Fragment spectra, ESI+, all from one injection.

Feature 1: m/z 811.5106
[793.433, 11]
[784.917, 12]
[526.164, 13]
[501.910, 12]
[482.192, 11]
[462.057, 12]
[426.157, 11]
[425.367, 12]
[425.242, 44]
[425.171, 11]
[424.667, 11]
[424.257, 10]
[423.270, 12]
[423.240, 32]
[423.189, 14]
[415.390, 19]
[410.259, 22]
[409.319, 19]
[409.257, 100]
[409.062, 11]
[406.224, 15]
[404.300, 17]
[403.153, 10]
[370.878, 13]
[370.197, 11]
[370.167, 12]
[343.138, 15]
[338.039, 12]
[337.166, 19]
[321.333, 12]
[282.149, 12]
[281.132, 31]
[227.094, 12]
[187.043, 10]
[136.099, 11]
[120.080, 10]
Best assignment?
Small ions: 120.080 C8H10N+. tR 354 s.

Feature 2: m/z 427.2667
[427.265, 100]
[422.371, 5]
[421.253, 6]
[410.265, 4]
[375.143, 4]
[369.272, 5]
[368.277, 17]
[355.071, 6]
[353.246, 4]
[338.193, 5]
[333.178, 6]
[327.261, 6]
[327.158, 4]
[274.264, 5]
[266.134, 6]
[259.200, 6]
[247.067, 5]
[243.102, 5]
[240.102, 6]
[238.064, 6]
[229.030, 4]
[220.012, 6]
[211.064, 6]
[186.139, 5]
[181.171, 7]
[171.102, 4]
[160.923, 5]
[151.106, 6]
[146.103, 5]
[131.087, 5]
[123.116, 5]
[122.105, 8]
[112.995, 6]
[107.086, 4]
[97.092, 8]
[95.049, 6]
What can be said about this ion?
Small ions: 171.102 C9H15O3+, 107.086 C8H11+. tR 286 s.

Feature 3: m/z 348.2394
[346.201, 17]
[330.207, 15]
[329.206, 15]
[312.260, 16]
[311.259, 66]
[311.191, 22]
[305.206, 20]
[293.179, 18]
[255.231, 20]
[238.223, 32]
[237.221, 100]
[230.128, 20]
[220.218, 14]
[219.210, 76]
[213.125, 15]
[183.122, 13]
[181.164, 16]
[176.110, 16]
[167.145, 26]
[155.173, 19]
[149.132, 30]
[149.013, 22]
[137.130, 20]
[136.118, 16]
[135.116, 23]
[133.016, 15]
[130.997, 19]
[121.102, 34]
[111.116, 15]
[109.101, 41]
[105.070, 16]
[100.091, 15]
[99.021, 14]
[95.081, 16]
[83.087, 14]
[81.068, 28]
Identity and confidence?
Small ions: 121.102 C9H13+, 109.101 C8H13+, 105.070 C8H9+. tR 474 s.

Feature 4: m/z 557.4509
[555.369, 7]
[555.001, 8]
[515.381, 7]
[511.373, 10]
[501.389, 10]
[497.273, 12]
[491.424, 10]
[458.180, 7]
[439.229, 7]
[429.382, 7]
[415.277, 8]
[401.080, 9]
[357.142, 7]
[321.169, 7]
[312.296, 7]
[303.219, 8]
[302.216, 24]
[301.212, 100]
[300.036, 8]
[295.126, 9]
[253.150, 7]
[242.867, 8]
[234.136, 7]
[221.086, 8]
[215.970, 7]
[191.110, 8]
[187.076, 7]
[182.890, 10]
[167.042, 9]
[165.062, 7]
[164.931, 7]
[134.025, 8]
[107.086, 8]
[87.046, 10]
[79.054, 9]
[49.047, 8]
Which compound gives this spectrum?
Small ions: 107.086 C8H11+, 79.054 C6H7+. tR 544 s.

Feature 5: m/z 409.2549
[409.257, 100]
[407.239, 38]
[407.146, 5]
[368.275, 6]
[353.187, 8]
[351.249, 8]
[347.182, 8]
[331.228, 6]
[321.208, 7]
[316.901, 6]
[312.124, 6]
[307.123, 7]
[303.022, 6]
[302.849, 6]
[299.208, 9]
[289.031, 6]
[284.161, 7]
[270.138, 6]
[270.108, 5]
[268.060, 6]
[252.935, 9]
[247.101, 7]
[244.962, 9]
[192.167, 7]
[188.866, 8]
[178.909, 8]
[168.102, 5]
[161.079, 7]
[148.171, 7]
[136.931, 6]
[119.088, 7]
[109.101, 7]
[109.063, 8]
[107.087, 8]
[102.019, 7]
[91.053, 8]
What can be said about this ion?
Small ions: 109.101 C8H13+, 102.019 C3H4NO3+. tR 362 s.

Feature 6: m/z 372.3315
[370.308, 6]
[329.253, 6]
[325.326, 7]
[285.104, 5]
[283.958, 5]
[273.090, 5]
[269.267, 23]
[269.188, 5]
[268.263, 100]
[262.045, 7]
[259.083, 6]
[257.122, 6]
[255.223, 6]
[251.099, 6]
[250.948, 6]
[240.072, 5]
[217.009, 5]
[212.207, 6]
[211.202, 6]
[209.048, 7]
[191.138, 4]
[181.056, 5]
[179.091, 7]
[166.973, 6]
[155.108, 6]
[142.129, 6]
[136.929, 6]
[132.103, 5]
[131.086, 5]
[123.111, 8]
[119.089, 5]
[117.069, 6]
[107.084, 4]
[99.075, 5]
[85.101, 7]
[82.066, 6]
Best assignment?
Tentative composition C21H43N2O3+. The selected precursor is its M+1 isotope peak. (p = 0.57). tR 367 s.

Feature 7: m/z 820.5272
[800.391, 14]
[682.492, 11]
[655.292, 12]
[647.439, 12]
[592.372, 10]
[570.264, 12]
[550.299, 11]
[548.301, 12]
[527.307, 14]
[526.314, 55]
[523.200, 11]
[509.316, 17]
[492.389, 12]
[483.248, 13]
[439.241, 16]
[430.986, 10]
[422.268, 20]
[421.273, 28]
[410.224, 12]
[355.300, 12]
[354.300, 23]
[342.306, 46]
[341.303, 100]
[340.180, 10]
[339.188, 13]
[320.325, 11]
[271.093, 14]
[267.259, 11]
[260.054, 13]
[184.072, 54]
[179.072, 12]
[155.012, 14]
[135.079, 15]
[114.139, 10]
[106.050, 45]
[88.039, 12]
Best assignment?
Small ions: 106.050 C3H8NO3+, 88.039 C3H6NO2+. tR 441 s.

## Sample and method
Organism or sample type: Mus musculus
Instrument: maXis
Health: healthy
Method: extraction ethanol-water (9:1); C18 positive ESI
Extract: ethanol-water (9:1)
Genotype: specific pathogen free
Sex: female
Data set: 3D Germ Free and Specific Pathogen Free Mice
